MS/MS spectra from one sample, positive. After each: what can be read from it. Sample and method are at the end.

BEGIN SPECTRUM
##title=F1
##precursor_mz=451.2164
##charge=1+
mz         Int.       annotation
86.0965    10.3       C5H12N+
104.0528   10.7
106.0489   16.6
110.0713   24.7       C5H8N3+
112.0868   9.7        C5H10N3+
116.0705   15.5       C5H10NO2+
129.1023   8.5        C6H13N2O+
136.0759   31.7       C8H10NO+
170.0924   17.4       C7H12N3O2+
185.0920   10.2       C8H13N2O3+
199.1075   4.1        C9H15N2O3+
203.1026   4.6        C8H15N2O4+
207.1132   13.1       C11H15N2O2+
217.1186   100.0      C9H17N2O4+
267.1437   16.9       C11H23O7+ (loss of C10H8N4)
275.1505   4.8        C14H19N4O2+ (loss of C7H12O5)
338.1824   11.3       C17H26N2O5+•
451.2197   16.5       C21H31N4O7+ precursor
END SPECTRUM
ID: Best ion formula, uncertain: C21H31N4O7+. The call may need more than this one scan. RT = 1.6 min.
Candidates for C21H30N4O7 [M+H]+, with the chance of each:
  CC(C)CC(NC(=O)CNC(=O)C(CC(=O)O)NC(=O)C(N)Cc1ccccc1)C(=O)O (in silico) 8%
  CCC(C)C(NC(=O)CNC(=O)C(CC(=O)O)NC(=O)C(N)Cc1ccccc1)C(=O)O (in silico) 3%
  something else 89%

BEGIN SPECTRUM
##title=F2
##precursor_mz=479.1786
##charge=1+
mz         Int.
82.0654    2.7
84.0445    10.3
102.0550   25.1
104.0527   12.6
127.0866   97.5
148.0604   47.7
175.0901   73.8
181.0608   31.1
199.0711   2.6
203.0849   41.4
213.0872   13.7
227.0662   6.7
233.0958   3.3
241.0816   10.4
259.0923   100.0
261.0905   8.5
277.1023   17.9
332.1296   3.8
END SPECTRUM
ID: Small ions: 127.0866 C6H11N2O+, 102.0550 C4H8NO2+, 84.0445 C4H6NO+. RT = 1.1 min

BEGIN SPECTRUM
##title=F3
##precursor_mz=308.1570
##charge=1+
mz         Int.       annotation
98.0213    3.7        C2H5NNaO2+
138.0526   8.7        C5H9NNaO2+ (loss of C8H14N2O2)
154.0840   3.2        C6H13NNaO2+ (loss of C7H10N2O2)
177.0636   2.9        C7H10N2NaO2+ (loss of C6H13NO2)
195.0740   58.5       C7H12N2NaO3+ (loss of C6H11NO)
211.1054   13.9       C8H16N2NaO3+ (loss of C5H7NO)
308.1575   100.0      C13H23N3NaO4+ precursor
END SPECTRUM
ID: Ion C13H23N3NaO4+, likely [M+Na]+ of C13H23N3O4; structure open. RT = 1.0 min

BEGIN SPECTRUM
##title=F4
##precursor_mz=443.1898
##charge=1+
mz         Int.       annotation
84.0808    2.3        C5H10N+
86.0966    9.9        C5H12N+
120.0808   1.9        C8H10N+
129.1022   2.7        C6H13N2O+
169.1335   8.5        C9H17N2O+
183.1494   15.1       C10H19N2O+
197.1286   9.7        C10H17N2O2+
211.1442   8.8        C11H19N2O2+
237.0849   9.4        C9H14N2NaO4+
247.1282   3.6        C10H19N2O5+ (loss of C10H9N2NaO)
278.1107   10.6       C11H17N3NaO4+ (loss of C9H11NO2)
280.1263   14.2       C11H19N3NaO4+ (loss of C9H9NO2)
310.2133   2.2
336.1403   24.5       C13H21N4NaO5+•
344.1823   14.2
370.1757   1.7
426.1634   2.2        C20H25N3NaO6+ (loss of NH3)
443.1903   100.0      C20H28N4NaO6+ precursor
END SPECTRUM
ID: Best ion formula, uncertain: C20H28N4NaO6+. RT = 1.6 min

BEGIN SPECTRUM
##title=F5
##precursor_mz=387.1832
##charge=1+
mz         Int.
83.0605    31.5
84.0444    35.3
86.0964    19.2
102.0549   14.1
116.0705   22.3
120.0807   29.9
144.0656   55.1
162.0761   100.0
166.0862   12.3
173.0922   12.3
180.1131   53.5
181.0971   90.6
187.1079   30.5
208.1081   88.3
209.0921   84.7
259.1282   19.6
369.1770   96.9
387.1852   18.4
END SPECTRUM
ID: Small ions: 173.0922 C7H13N2O3+, 144.0656 C6H10NO3+, 120.0807 C8H10N+, 116.0705 C5H10NO2+, 102.0549 C4H8NO2+, 86.0964 C5H12N+, 84.0444 C4H6NO+, 83.0605 C4H7N2+. RT = 0.5 min

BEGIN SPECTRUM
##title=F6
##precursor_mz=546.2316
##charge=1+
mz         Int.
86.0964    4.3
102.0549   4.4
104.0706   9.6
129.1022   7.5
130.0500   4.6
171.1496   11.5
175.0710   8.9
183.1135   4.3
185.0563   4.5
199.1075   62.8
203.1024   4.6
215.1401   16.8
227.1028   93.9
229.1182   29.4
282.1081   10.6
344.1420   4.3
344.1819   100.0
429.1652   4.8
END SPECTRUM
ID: Small ions: 171.1496 C9H19N2O+, 129.1022 C6H13N2O+, 104.0706 C4H10NO2+. Candidate ion formulas, none certain: C23H36N3O12+ (100% of fragment height). RT = 1.3 min

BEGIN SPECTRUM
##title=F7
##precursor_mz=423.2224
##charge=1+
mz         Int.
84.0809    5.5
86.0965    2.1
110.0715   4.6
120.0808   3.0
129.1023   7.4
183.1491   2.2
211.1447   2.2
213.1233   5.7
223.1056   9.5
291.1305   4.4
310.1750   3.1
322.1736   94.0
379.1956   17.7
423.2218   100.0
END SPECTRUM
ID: Small ions: 129.1023 C6H13N2O+, 84.0809 C5H10N+. RT = 1.5 min

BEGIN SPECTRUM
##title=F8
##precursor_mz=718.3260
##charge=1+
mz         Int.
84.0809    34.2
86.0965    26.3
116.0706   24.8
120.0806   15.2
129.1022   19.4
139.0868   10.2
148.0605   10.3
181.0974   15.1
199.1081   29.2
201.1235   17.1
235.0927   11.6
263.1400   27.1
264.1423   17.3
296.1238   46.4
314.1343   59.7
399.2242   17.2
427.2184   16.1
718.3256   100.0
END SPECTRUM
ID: Small ions: 139.0868 C7H11N2O+, 129.1022 C6H13N2O+, 120.0806 C8H10N+, 116.0706 C5H10NO2+, 86.0965 C5H12N+, 84.0809 C5H10N+. RT = 1.7 min

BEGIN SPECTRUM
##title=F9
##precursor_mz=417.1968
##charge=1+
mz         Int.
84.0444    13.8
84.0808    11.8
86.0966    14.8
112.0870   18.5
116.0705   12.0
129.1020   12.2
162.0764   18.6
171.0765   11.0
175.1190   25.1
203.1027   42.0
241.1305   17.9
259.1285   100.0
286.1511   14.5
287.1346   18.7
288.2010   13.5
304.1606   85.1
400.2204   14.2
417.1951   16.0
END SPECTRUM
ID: Small ions: 171.0765 C7H11N2O3+, 116.0705 C5H10NO2+, 112.0870 C5H10N3+, 86.0966 C5H12N+, 84.0808 C5H10N+, 84.0444 C4H6NO+. RT = 0.5 min

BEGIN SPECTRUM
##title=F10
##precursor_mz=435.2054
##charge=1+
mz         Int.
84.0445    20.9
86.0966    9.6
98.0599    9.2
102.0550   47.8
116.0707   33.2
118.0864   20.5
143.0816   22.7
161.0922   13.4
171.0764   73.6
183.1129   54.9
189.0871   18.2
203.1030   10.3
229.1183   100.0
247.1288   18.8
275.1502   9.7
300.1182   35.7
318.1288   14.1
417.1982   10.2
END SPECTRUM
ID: Small ions: 171.0764 C7H11N2O3+, 161.0922 C6H13N2O3+, 143.0816 C6H11N2O2+, 118.0864 C5H12NO2+, 116.0707 C5H10NO2+, 102.0550 C4H8NO2+, 86.0966 C5H12N+, 84.0445 C4H6NO+. RT = 0.6 min

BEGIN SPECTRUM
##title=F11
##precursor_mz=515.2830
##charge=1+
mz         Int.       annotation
84.0810    8.2        C5H10N+
86.0966    8.9        C5H12N+
110.0711   2.9
129.1022   14.4       C6H13N2O+
169.1333   2.7
171.0766   2.9
198.0875   23.3       C8H12N3O3+
199.0714   4.8        C8H11N2O4+
201.1234   100.0      C9H17N2O3+
216.0983   17.2       C8H14N3O4+
226.1195   10.4       C10H16N3O3+
229.1552   5.2        C11H21N2O3+
238.1187   2.6
269.1599   2.6
279.1459   4.6        C13H19N4O3+
297.1547   11.5
315.1663   6.1        C13H23N4O5+
345.1779   12.6       C14H25N4O6+ (loss of C8H14N2O2)
END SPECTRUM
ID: Best ion formula, uncertain: C22H39N6O8+. This ion alone may not settle the call. RT = 1.6 min

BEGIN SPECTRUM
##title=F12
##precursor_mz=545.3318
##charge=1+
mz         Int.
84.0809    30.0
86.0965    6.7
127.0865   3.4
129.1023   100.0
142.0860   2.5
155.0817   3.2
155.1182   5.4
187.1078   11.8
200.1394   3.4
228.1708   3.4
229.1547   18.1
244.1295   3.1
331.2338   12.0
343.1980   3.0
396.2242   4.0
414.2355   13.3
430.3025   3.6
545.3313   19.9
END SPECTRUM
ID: Small ions: 155.1182 C8H15N2O+, 129.1023 C6H13N2O+, 86.0965 C5H12N+, 84.0809 C5H10N+. RT = 1.6 min

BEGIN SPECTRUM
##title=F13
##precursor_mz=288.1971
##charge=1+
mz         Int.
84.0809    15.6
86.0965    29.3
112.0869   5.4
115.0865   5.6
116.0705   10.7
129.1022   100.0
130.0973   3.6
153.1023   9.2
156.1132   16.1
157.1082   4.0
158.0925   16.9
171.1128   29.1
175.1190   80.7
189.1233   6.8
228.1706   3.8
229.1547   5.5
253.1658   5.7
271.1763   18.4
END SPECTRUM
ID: Small ions: 116.0705 C5H10NO2+, 86.0965 C5H12N+, 84.0809 C5H10N+. RT = 0.6 min

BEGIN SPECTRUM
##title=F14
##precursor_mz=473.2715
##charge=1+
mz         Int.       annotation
84.0445    8.5        C4H6NO+
86.0965    49.4       C5H12N+
102.0550   8.8        C4H8NO2+
127.0867   12.3       C6H11N2O+
130.0500   23.9       C5H8NO3+
141.1022   16.9       C7H13N2O+
147.0765   65.6       C5H11N2O3+
169.0973   19.9       C8H13N2O2+
183.1497   5.3        C10H19N2O+
186.1238   100.0      C8H16N3O2+
211.1082   7.0        C10H15N2O3+
214.1187   60.4       C9H16N3O3+
243.1340   9.1        C11H19N2O4+
260.1603   70.2       C11H22N3O4+
268.1658   7.3        C13H22N3O3+
327.2025   31.1       C15H27N4O4+ (loss of C5H10N2O3)
369.2155   4.6
455.1899   11.5
END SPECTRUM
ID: Ion C20H37N6O7+, likely [M+H]+ of C20H36N6O7; structure open. Class: Polypeptides. This ion alone may not settle the call. RT = 1.5 min

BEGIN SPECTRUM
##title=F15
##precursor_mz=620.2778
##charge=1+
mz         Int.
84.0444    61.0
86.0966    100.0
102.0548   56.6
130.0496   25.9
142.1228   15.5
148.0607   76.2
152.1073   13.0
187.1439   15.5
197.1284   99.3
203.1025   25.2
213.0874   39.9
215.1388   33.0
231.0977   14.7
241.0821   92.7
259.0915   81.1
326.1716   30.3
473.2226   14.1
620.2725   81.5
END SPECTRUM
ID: Small ions: 152.1073 C9H14NO+, 142.1228 C8H16NO+, 130.0496 C5H8NO3+, 102.0548 C4H8NO2+, 86.0966 C5H12N+, 84.0444 C4H6NO+. RT = 0.7 min

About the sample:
Organism: Bacillus subtilis
MS platform: Q-Exactive
Dataset: SystemWide MS course MZmine-GNPS tutorial Test Data
